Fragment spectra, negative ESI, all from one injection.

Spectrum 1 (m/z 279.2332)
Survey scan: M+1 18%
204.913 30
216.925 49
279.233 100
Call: The ion is C18H31O2-. A better scan would help confirm this. It comes off at 511 s.

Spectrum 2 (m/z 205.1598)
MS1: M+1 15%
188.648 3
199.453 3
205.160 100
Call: The ion is C14H21O-. A better scan would help confirm this. It comes off at 494 s.

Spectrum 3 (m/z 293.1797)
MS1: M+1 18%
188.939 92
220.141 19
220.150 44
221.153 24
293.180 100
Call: The ion is C14H29O4S-. A better scan would help confirm this. It comes off at 433 s.

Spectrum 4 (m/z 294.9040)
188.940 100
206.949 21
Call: Likely inorganic or metal-containing ion. Estimated probability 0.80. It comes off at 31 s.

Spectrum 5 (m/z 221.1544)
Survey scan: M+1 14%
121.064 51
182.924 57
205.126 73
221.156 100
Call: The ion is C14H21O2-. A better scan would help confirm this. It comes off at 330 s.

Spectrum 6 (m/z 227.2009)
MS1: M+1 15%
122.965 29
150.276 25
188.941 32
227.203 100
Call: Best ion formula, uncertain: C14H27O2-. It comes off at 476 s.

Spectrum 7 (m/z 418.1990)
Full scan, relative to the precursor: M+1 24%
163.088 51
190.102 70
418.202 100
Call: Best ion formula, uncertain: C22H24N7O2-. A better scan would help confirm this. It comes off at 311 s.

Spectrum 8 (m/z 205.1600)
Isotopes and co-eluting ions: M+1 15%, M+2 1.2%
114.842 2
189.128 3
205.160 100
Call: C14H21O-; most likely C14H22O as [M-H]-. No structure assigned. A better scan would help confirm this. Estimated probability 0.86. It comes off at 499 s.
Structure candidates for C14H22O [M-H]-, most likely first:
- 2,4-di-tert-Butylphenol, CC(C)(C)c1ccc(O)c(C(C)(C)C)c1 0.30
- 2,6-Di-tert-butylphenol, CC(C)(C)c1cccc(C(C)(C)C)c1O 0.18
- 2,5-Di-tert-butylphenol, CC(C)(C)c1ccc(C(C)(C)C)c(O)c1 0.12
- 3,5-Di-tert-butylphenol, CC(C)(C)c1cc(O)cc(C(C)(C)C)c1 0.06
- not listed 0.34
Fragment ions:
- 189.128 C13H17O- (CH4 lost)
- 205.160 precursor

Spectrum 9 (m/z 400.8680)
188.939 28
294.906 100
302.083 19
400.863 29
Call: Likely inorganic or metal-containing ion. A better scan would help confirm this. Estimated probability 0.78. It comes off at 33 s.

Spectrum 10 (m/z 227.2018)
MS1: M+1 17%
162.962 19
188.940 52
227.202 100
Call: Best ion formula, uncertain: C14H27O2-. It comes off at 477 s.

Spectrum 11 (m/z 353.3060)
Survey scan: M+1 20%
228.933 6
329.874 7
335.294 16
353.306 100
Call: Best ion formula, uncertain: C22H41O3-. It comes off at 511 s.

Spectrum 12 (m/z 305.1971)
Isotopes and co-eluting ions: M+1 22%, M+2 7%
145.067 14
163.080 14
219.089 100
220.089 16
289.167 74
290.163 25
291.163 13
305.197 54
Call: Best ion formula, uncertain: C15H29O6-. A better scan would help confirm this. It comes off at 521 s.

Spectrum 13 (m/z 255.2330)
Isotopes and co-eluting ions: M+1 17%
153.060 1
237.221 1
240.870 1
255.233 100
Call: The ion is C16H31O2-. A better scan would help confirm this. It comes off at 535 s.

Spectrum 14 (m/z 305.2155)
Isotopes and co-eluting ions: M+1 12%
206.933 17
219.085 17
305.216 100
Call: Best ion formula, uncertain: C16H33O3S-. This ion alone may not settle the call. It comes off at 420 s.

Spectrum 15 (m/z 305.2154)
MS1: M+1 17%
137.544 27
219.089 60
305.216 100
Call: Best ion formula, uncertain: C16H33O3S-. May be an in-source fragment. It comes off at 421 s.

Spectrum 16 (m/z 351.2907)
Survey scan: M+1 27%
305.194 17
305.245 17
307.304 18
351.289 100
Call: Best ion formula, uncertain: C22H39O3-. A better scan would help confirm this. It comes off at 527 s.

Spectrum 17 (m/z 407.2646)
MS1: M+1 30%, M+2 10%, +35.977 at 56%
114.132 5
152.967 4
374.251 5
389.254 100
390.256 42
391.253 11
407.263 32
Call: Best ion formula, uncertain: C20H39O8-. A better scan would help confirm this. Estimated probability 0.79. It comes off at 532 s.
Fragment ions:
- 152.967 C2HO8-
- 389.254 C20H37O7- (H2O lost)
- 407.263 precursor

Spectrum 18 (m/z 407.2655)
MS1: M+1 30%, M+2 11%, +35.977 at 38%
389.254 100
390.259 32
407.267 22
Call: Best ion formula, uncertain: C20H39O8-. A better scan would help confirm this. Estimated probability 0.80. It comes off at 508 s.
Fragment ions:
- 389.254 C20H37O7- (H2O lost)
- 407.267 precursor

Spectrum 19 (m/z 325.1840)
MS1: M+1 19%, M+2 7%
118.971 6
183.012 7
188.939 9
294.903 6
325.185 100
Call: Best ion formula, uncertain: C18H29O3S-. A better scan would help confirm this. It comes off at 429 s.

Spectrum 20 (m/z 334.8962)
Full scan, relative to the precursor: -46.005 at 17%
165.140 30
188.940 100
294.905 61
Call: Likely inorganic or metal-containing ion. A better scan would help confirm this. Estimated probability 0.78. It comes off at 33 s.

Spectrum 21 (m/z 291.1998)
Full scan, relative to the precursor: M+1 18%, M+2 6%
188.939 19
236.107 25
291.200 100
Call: Best ion formula, uncertain: C15H31O3S-. This ion alone may not settle the call. It comes off at 406 s.

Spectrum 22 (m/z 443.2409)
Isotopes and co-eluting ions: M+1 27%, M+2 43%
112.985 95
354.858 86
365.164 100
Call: Best ion formula, uncertain: C24H34F3O4-. This ion alone may not settle the call. Much of the strong signal is not assigned to this ion. It comes off at 521 s.

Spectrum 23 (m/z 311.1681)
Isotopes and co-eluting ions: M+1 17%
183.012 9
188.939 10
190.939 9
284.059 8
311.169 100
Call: The ion is C17H27O3S-. A better scan would help confirm this. It comes off at 414 s.

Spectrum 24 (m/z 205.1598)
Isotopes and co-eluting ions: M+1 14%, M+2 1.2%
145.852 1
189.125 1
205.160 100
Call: The ion is C14H21O-. A better scan would help confirm this. It comes off at 498 s.

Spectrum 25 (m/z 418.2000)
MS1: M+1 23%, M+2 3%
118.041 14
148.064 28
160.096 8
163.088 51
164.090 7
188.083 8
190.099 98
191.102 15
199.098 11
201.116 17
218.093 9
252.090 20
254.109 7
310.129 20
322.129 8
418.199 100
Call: C22H24N7O2-; most likely C22H25N7O2 as [M-H]-. No structure assigned. Estimated probability 0.74. It comes off at 325 s.
Fragment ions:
- 118.041 C6H4N3-
- 148.064 C8H8N2O-•
- 163.088 C9H11N2O-
- 188.083 C10H10N3O-
- 190.099 C10H12N3O-
- 199.098 C11H11N4-
- 201.116 C13H15NO-•
- 218.093 C11H12N3O2-
- 252.090 C13H10N5O- (C9H14N2O lost)
- 418.199 precursor

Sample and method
Mass spectrometer: Bruker timsTOF
Study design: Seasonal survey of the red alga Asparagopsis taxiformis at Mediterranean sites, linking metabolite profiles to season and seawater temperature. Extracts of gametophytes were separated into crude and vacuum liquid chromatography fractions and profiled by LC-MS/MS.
Sample: run type: blank
Data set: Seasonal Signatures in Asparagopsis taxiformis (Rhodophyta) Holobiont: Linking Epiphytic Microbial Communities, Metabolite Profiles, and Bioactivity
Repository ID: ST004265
